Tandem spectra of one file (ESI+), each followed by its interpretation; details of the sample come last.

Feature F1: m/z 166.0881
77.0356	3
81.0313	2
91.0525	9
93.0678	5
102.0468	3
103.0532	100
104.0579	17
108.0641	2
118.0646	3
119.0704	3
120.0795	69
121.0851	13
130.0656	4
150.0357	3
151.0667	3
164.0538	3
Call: [M+H]+ of C9H11NO2; best candidate, uncertain: Phenylalanine, NC(Cc1ccccc1)C(=O)O. RT 0.6 min.
Peak assignments: m/z 91.0525 C7H7+; m/z 103.0532 C8H7+; m/z 120.0795 C8H10N+
Possible structures for C9H11NO2 [M+H]+ (probability): Phenylalanine, NC(Cc1ccccc1)C(=O)O: 0.67; none of these: 0.33

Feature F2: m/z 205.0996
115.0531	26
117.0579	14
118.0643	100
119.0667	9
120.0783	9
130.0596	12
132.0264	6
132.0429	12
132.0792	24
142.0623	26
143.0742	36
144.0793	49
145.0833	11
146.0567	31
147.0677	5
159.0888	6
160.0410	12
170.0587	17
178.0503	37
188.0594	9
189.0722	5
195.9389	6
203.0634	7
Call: [M+H]+ of C11H12N2O2; best candidate, uncertain: Tryptophan, NC(Cc1c[nH]c2ccccc12)C(=O)O. Class: Indoles and derivatives. RT 0.6 min.
Peak assignments: m/z 115.0531 C9H7+; m/z 118.0643 C8H8N+; m/z 132.0429 C8H6NO+; m/z 132.0792 C9H10N+; m/z 144.0793 C10H10N+; m/z 160.0410 C9H6NO2+; m/z 170.0587 C11H8NO+
Possible structures for C11H12N2O2 [M+H]+ (probability): Tryptophan, NC(Cc1c[nH]c2ccccc12)C(=O)O: 0.68; none of these: 0.32

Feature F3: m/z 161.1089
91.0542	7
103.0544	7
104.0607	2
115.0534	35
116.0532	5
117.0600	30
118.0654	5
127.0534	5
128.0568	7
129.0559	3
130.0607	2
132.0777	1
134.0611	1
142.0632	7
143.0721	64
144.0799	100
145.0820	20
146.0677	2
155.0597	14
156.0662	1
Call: [M+H]+ of C10H12N2, probably Tryptamine, NCCc1c[nH]c2ccccc12. Class: Indoles and derivatives. RT 0.7 min.
Peak assignments: m/z 91.0542 C7H7+; m/z 103.0544 C8H7+; m/z 115.0534 C9H7+; m/z 144.0799 C10H10N+
Possible structures for C10H12N2 [M+H]+ (probability): Tryptamine, NCCc1c[nH]c2ccccc12: 0.81; none of these: 0.19

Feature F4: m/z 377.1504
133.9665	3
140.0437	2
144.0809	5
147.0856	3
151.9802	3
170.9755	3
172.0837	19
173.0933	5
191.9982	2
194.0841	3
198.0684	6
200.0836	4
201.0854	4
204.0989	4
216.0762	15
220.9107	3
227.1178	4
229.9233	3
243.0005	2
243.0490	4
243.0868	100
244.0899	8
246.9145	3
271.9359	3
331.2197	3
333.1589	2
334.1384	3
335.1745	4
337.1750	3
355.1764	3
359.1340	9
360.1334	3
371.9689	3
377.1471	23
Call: [M+H]+ of C17H20N4O6; best candidate, uncertain: Riboflavin, Cc1cc2nc3c(=O)[nH]c(=O)nc-3n(CC(O)C(O)C(O)CO)c2cc1C. Class: Pteridines and derivatives. RT 0.7 min.
Peak assignments: m/z 144.0809 C10H10N+; m/z 173.0933 C7H13N2O3+; m/z 204.0989 C7H14N3O4+; m/z 216.0762 C11H10N3O2+; m/z 359.1340 C17H19N4O5+; m/z 377.1471 C17H21N4O6+ precursor
Possible structures for C17H20N4O6 [M+H]+ (probability): Riboflavin, Cc1cc2nc3c(=O)[nH]c(=O)nc-3n(CC(O)C(O)C(O)CO)c2cc1C: 0.68; Cc1cc2nc(-c3nnco3)c(=O)n(CC(O)C(O)C(O)CO)c2cc1C: 0.06; Cc1cc2nc3[nH]c(=O)n(CC(O)C(O)C(O)CO)c(=O)c3nc2cc1C: 0.05; none of these: 0.21

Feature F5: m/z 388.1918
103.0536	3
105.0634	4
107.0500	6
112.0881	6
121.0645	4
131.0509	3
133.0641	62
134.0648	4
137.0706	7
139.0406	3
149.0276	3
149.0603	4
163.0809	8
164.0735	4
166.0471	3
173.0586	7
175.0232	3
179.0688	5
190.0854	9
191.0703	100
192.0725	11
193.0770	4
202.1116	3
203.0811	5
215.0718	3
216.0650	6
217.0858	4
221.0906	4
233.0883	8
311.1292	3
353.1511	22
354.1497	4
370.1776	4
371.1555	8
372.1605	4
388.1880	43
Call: Best ion formula, uncertain: C20H26N3O5+. RT 1.8 min.
Peak assignments: m/z 107.0500 C7H7O+; m/z 121.0645 C8H9O+; m/z 133.0641 C9H9O+; m/z 137.0706 C7H9N2O+; m/z 173.0586 C11H9O2+; m/z 190.0854 C11H12NO2+; m/z 191.0703 C11H11O3+; m/z 203.0811 C11H11N2O2+; m/z 216.0650 C12H10NO3+; m/z 353.1511 C20H21N2O4+; m/z 370.1776 C20H24N3O4+; m/z 371.1555 C20H23N2O5+; m/z 388.1880 C20H26N3O5+ precursor

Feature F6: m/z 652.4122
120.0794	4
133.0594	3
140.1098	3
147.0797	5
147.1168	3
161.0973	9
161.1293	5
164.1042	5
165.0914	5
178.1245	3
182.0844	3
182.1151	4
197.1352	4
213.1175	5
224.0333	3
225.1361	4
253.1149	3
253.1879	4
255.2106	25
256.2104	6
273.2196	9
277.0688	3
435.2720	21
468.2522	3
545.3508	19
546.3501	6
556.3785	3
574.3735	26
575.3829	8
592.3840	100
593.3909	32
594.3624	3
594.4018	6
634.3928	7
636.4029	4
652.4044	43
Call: Likely formula C35H57NO10 ([M+H]+, ion C35H58NO10+). RT 2.2 min.
Peak assignments: m/z 147.0797 C10H11O+; m/z 161.0973 C11H13O+; m/z 165.0914 C10H13O2+; m/z 255.2106 C19H27+; m/z 273.2196 C19H29O+; m/z 435.2720 C25H39O6+; m/z 545.3508 C32H49O7+; m/z 574.3735 C33H52NO7+; m/z 575.3829 C30H55O10+; m/z 592.3840 C33H54NO8+; m/z 594.4018 C33H56NO8+; m/z 634.3928 C35H56NO9+; m/z 652.4044 C35H58NO10+ precursor
Possible structures for C35H57NO10 [M+H]+ (probability): CC(=O)OC1CC(CO)CNC12OC1CC3C4CCC5CC(OC6OC(CO)C(O)C(O)C6O)CCC5(C)C4CCC3(C)C1C2C (in silico): 0.21; none of these: 0.79

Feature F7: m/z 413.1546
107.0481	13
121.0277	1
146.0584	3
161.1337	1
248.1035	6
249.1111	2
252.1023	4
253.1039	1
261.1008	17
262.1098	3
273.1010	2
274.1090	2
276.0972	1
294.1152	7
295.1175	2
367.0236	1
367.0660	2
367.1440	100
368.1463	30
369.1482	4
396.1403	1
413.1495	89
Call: Likely formula C25H20N2O4 ([M+H]+, ion C25H21N2O4+). RT 2.8 min.
Peak assignments: m/z 107.0481 C7H7O+; m/z 261.1008 C17H13N2O+; m/z 367.1440 C24H19N2O2+; m/z 413.1495 C25H21N2O4+ precursor

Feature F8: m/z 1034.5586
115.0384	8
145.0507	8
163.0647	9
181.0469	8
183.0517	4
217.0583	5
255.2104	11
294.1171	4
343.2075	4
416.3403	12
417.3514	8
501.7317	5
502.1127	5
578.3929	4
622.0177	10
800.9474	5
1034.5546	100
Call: [M+H]+ of C50H83NO21; probably Tomatine, CC1CCC2(NC1)OC1CC3C4CCC5CC(OC6OC(CO)C(OC7OC(CO)C(O)C(OC8OCC(O)C(O)C8O)C7OC7OC(CO)C(O)C(O)C7O)C(O)C6O)CCC5(C)C4CCC3(C)C1C2C or a near isomer. RT 2.8 min.
Peak assignments: m/z 115.0384 C5H7O3+; m/z 145.0507 C6H9O4+; m/z 255.2104 C19H27+; m/z 294.1171 C11H20NO8+; m/z 416.3403 C23H46NO5+; m/z 417.3514 C31H45+; m/z 578.3929 C29H56NO10+; m/z 1034.5546 C50H84NO21+ precursor
Possible structures for C50H83NO21 [M+H]+ (probability): Tomatine, CC1CCC2(NC1)OC1CC3C4CCC5CC(OC6OC(CO)C(OC7OC(CO)C(O)C(OC8OCC(O)C(O)C8O)C7OC7OC(CO)C(O)C(O)C7O)C(O)C6O)CCC5(C)C4CCC3(C)C1C2C: 0.34; CC1CCC2(NC1)OC1CC3C4CCC5CC(OC6OC(CO)C(OC7OC(CO)C(OC8OCC(O)C(O)C8O)C(O)C7OC7OC(CO)C(O)C(O)C7O)C(O)C6O)CCC5(C)C4CCC3(C)C1C2C: 0.08; CC1CCC2(NC1)OC1CC3C4CCC5CC(OC6OC(CO)C(OC7OC(CO)C(O)C(OC8OCC(O)C(O)C8O)C7O)C(O)C6OC6OC(CO)C(O)C(O)C6O)CCC5(C)C4CCC3(C)C1C2C: 0.07; CC1CCC2(NC1)OC1CC3C4CCC5CC(C6(OC7OC(CO)C(O)C(O)C7O)OC(CO)C(O)C(OC7OC(CO)C(O)C(O)C7O)C6OC6OCC(O)C(O)C6O)CCC5(C)C4CCC3(C)C1C2C: 0.06; CC1CCC2(NC1)OC1CC3C4CCC5CC(OC6OC(CO)C(OC7OC(CO)C(O)C(O)C7OC7OC(CO)C(O)C(O)C7O)C(OC7OCC(O)C(O)C7O)C6O)CCC5(C)C4CCC3(C)C1C2C: 0.06; none of these: 0.39

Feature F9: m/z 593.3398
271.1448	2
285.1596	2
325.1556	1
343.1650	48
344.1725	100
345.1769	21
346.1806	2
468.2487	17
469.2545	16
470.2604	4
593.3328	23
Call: Likely formula C33H44N4O6 ([M+H]+, ion C33H45N4O6+). Class: Tetrapyrroles and derivatives. RT 2.9 min.
Peak assignments: m/z 469.2545 C28H37O6+; m/z 593.3328 C33H45N4O6+ precursor
Possible structures for C33H44N4O6 [M+H]+ (probability): CCC1=C(C)C(Cc2[nH]c(C=C3N=C(CC4NC(=O)C(C)C4CC)C(C)=C3CCC(=O)O)c(CCC(=O)O)c2C)NC1=O (in silico): 0.16; none of these: 0.84

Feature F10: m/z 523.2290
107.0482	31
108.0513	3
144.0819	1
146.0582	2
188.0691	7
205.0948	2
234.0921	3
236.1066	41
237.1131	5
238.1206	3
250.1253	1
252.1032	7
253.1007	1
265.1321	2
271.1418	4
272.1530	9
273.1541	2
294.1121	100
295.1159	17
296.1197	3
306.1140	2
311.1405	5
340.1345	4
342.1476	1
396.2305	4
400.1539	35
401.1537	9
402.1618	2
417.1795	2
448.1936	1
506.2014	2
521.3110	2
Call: Best ion formula, uncertain: C32H31N2O5+. RT 3.0 min.
Peak assignments: m/z 107.0482 C7H7O+; m/z 188.0691 C11H10NO2+; m/z 236.1066 C16H14NO+; m/z 237.1131 C13H17O4+; m/z 252.1032 C16H14NO2+; m/z 294.1121 C18H16NO3+; m/z 340.1345 C23H18NO2+; m/z 400.1539 C25H22NO4+

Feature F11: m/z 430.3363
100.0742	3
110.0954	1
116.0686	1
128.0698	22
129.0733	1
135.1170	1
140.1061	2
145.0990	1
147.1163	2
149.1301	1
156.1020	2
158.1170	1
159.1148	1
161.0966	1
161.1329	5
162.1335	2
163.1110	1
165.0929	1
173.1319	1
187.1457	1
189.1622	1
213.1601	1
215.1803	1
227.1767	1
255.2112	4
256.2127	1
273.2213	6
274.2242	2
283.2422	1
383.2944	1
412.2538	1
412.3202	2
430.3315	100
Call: Likely formula C27H43NO3 ([M+H]+, ion C27H44NO3+). Class: Steroids and steroid derivatives. RT 3.0 min.
Peak assignments: m/z 100.0742 C5H10NO+; m/z 128.0698 C6H10NO2+; m/z 140.1061 C8H14NO+; m/z 147.1163 C11H15+; m/z 156.1020 C8H14NO2+; m/z 158.1170 C8H16NO2+; m/z 161.1329 C12H17+; m/z 255.2112 C19H27+; m/z 273.2213 C19H29O+; m/z 412.3202 C27H42NO2+; m/z 430.3315 C27H44NO3+ precursor

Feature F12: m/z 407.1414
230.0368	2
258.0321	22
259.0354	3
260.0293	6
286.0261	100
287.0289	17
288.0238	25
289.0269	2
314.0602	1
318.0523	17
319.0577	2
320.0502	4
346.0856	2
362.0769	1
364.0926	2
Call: [M+H]+ of C20H23ClN2O5: Amlodipine metabolite M9, CCOC(=O)c1c(COCCN)nc(C)c(C(=O)OC)c1-c1ccccc1Cl. Much of the strong signal is not assigned to this ion. RT 3.1 min.

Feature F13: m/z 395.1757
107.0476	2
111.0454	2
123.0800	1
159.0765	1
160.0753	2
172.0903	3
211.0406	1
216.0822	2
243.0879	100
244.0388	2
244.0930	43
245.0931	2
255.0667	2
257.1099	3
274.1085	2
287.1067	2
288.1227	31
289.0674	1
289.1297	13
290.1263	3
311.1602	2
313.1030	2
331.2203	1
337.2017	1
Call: Best ion formula, uncertain: C21H23N4O4+. RT 3.1 min.
Peak assignments: m/z 243.0879 C12H11N4O2+; m/z 288.1227 C16H18NO4+; m/z 289.1297 C14H17N4O3+

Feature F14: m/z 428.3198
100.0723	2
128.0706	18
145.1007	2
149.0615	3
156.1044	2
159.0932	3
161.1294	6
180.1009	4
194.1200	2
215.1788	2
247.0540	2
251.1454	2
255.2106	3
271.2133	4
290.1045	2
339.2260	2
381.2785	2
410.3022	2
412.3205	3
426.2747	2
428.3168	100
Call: Best ion formula, uncertain: C27H42NO3+. A better scan would help confirm this. RT 3.3 min.
Peak assignments: m/z 128.0706 C6H10NO2+; m/z 145.1007 C11H13+; m/z 149.0615 C9H9O2+; m/z 180.1009 C10H14NO2+; m/z 215.1788 C16H23+; m/z 255.2106 C19H27+; m/z 381.2785 C26H37O2+; m/z 410.3022 C27H40NO2+; m/z 428.3168 C27H42NO3+ precursor

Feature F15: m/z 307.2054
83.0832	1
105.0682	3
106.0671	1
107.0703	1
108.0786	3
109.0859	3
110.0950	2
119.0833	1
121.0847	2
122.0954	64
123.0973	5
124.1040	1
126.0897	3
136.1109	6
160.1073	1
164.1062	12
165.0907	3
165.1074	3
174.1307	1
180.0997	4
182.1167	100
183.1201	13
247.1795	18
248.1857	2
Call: Best ion formula, uncertain: C17H27N2O3+. RT 3.3 min.
Peak assignments: m/z 122.0954 C8H12N+; m/z 136.1109 C9H14N+; m/z 164.1062 C10H14NO+; m/z 182.1167 C10H16NO2+; m/z 247.1795 C15H23N2O+

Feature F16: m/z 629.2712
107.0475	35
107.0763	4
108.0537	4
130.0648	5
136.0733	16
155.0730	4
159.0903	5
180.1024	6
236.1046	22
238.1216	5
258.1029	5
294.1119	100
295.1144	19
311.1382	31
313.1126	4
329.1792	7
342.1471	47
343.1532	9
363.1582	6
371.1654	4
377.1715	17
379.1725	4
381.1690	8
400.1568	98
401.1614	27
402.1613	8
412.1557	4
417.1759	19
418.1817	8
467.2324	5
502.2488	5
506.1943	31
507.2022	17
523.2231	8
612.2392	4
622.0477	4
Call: Best ion formula, uncertain: C39H37N2O6+. RT 3.3 min.
Peak assignments: m/z 107.0475 C7H7O+; m/z 130.0648 C9H8N+; m/z 159.0903 C10H11N2+; m/z 180.1024 C10H14NO2+; m/z 238.1216 C16H16NO+; m/z 294.1119 C18H16NO3+; m/z 311.1382 C18H19N2O3+; m/z 342.1471 C23H20NO2+; m/z 371.1654 C25H23O3+; m/z 379.1725 C27H23O2+; m/z 381.1690 C23H25O5+; m/z 412.1557 C26H22NO4+; m/z 417.1759 C25H25N2O4+; m/z 502.2488 C38H32N+; m/z 506.1943 C32H28NO5+; m/z 507.2022 C35H27N2O2+; m/z 612.2392 C39H34NO6+

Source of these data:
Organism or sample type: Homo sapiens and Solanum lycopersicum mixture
MS platform: maXis
Extract: 70/30 methanol/water, SPE Oasis HLB
Serum percent: 0
Material: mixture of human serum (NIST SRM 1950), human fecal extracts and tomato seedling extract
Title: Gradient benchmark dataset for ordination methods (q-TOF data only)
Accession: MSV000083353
